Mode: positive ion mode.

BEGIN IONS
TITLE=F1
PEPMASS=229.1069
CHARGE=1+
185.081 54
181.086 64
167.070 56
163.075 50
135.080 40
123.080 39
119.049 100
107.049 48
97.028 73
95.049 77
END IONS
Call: By mass alone: 97.028 C5H5O2+. No formula scored well. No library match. Retention 0.2 min.

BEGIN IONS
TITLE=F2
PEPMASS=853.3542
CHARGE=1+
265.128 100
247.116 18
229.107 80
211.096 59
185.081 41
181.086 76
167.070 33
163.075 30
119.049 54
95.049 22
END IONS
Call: No formula scored well. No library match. Retention 0.2 min.

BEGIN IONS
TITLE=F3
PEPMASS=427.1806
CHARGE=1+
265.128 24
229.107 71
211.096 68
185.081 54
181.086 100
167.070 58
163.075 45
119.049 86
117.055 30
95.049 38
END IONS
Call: Mass differences fit C6H10O5 to 265.128. By mass alone: 117.055 C5H9O3+. No formula scored well. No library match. Retention 0.2 min.

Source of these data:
Organism or sample type: Mus musculus
Acquired on: Q Exactive
Study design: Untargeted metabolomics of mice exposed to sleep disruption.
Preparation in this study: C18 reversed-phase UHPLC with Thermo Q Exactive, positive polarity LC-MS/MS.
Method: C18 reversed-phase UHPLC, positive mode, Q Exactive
Treatment: sleep disruption (group not specified)
Strain: C57BL/6N
Study: ONR MouseStudy
Keywords: Sleep disruption
